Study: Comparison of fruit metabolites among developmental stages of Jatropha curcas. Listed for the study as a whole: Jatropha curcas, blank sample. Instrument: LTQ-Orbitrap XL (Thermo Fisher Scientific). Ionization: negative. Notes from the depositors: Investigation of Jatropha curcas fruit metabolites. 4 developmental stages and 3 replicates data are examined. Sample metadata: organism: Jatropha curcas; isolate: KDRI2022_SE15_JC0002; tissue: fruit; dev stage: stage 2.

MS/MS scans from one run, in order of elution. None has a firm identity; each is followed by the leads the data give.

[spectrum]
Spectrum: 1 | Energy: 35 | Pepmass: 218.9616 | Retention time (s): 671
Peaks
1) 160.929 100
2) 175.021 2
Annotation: Composition C8H5Cl2O3-; not identified further. This scan alone may not settle the call. Some main peaks are unassigned, so the spectrum may be mixed.

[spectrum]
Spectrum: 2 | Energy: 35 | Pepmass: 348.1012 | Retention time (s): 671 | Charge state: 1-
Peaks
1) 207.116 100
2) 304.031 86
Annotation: Tentative composition C16H18N3O4S-. This scan alone may not settle the call. Some main peaks are unassigned, so the spectrum may be mixed.

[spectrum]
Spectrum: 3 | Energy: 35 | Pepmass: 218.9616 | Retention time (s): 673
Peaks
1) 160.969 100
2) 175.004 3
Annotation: Composition C8H5Cl2O3-; not identified further. This scan alone may not settle the call. Some main peaks are unassigned, so the spectrum may be mixed.

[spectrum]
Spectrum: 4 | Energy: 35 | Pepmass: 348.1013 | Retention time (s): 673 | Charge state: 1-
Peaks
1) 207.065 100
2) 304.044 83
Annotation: [M-H]- of C16H19N3O4S; a weak lead is Ampicillin, CC1(C)SC2C(NC(=O)C(N)c3ccccc3)C(=O)N2C1C(=O)O or something close to it. This scan alone may not settle the call. Estimated probability 0.68.
Possible structures for C16H19N3O4S [M-H]- (probability): 68% Ampicillin, CC1(C)SC2C(NC(=O)C(N)c3ccccc3)C(=O)N2C1C(=O)O | 3% Penicillin T, CC1(C)SC2C(NC(=O)Cc3ccc(N)cc3)C(=O)N2C1C(=O)O | 29% other

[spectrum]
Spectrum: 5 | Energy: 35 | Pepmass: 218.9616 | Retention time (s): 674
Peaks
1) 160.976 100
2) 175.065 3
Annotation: Tentative composition C8H5Cl2O3-. This scan alone may not settle the call. Some main peaks are unassigned, so the spectrum may be mixed.

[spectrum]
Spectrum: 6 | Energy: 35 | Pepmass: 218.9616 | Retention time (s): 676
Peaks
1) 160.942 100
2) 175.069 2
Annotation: Composition C8H5Cl2O3-; not identified further. This scan alone may not settle the call. Some main peaks are unassigned, so the spectrum may be mixed.

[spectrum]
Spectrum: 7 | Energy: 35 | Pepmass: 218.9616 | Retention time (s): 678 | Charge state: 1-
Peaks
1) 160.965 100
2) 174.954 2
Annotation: Composition C8H5Cl2O3-; not identified further. This scan alone may not settle the call. Some main peaks are unassigned, so the spectrum may be mixed.

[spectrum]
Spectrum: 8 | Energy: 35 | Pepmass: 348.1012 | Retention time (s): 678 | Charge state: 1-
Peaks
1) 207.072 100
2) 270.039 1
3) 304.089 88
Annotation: [M-H]- of C16H19N3O4S; a weak lead is Ampicillin, CC1(C)SC2C(NC(=O)C(N)c3ccccc3)C(=O)N2C1C(=O)O or something close to it. This scan alone may not settle the call. Estimated probability 0.56.
Possible structures for C16H19N3O4S [M-H]- (probability): 56% Ampicillin, CC1(C)SC2C(NC(=O)C(N)c3ccccc3)C(=O)N2C1C(=O)O | 6% CC1(C)SC2CN(NC(=O)Cc3ccccc3)C(=O)N2C1C(=O)O | 6% Penicillin T, CC1(C)SC2C(NC(=O)Cc3ccc(N)cc3)C(=O)N2C1C(=O)O | 4% cephradine, CC1=C(C(=O)O)N2C(=O)C(NC(=O)C(N)C3=CCC=CC3)C2SC1 | 28% other

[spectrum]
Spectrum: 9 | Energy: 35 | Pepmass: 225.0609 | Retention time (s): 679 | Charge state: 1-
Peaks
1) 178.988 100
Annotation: Composition C7H13O8-; not identified further. This scan alone may not settle the call. Some main peaks are unassigned, so the spectrum may be mixed.

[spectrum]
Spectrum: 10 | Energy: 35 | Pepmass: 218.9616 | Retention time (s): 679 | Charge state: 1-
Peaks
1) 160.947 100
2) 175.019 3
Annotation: Tentative composition C8H5Cl2O3-. Some main peaks are unassigned, so the spectrum may be mixed.

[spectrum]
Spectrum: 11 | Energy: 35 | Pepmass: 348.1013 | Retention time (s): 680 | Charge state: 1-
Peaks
1) 207.114 100 = C11H15N2O2-
2) 270.138 1
3) 304.068 87 = C15H14NO4S-
Annotation: [M-H]- of C16H19N3O4S; a weak lead is Ampicillin, CC1(C)SC2C(NC(=O)C(N)c3ccccc3)C(=O)N2C1C(=O)O or something close to it. This scan alone may not settle the call. Estimated probability 0.56.
Possible structures for C16H19N3O4S [M-H]- (probability): 56% Ampicillin, CC1(C)SC2C(NC(=O)C(N)c3ccccc3)C(=O)N2C1C(=O)O | 6% CC1(C)SC2CN(NC(=O)Cc3ccccc3)C(=O)N2C1C(=O)O | 6% Penicillin T, CC1(C)SC2C(NC(=O)Cc3ccc(N)cc3)C(=O)N2C1C(=O)O | 4% cephradine, CC1=C(C(=O)O)N2C(=O)C(NC(=O)C(N)C3=CCC=CC3)C2SC1 | 28% other

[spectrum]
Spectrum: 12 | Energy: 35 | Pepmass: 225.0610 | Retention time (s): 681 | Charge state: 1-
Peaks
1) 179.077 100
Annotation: Composition C7H13O8-; not identified further. This scan alone may not settle the call. Some main peaks are unassigned, so the spectrum may be mixed.

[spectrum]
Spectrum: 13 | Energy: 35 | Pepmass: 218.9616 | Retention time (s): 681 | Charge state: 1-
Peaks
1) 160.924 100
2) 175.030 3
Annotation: Composition C8H5Cl2O3-; not identified further. This scan alone may not settle the call. Some main peaks are unassigned, so the spectrum may be mixed.

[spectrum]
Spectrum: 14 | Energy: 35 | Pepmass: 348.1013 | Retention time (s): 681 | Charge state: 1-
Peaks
1) 207.059 100 = C10H11N2OS-
2) 304.021 84
Annotation: [M-H]- of C16H19N3O4S; a weak lead is Ampicillin, CC1(C)SC2C(NC(=O)C(N)c3ccccc3)C(=O)N2C1C(=O)O or something close to it. This scan alone may not settle the call. Estimated probability 0.56.
Possible structures for C16H19N3O4S [M-H]- (probability): 56% Ampicillin, CC1(C)SC2C(NC(=O)C(N)c3ccccc3)C(=O)N2C1C(=O)O | 6% CC1(C)SC2CN(NC(=O)Cc3ccccc3)C(=O)N2C1C(=O)O | 6% Penicillin T, CC1(C)SC2C(NC(=O)Cc3ccc(N)cc3)C(=O)N2C1C(=O)O | 4% cephradine, CC1=C(C(=O)O)N2C(=O)C(NC(=O)C(N)C3=CCC=CC3)C2SC1 | 28% other

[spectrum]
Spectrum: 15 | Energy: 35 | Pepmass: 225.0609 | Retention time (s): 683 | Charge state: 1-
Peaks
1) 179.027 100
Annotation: Composition C7H13O8-; not identified further. This scan alone may not settle the call. Some main peaks are unassigned, so the spectrum may be mixed.

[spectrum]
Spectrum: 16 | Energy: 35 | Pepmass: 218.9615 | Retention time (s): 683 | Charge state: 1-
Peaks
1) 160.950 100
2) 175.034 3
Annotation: Tentative composition C8H5Cl2O3-. Some main peaks are unassigned, so the spectrum may be mixed.
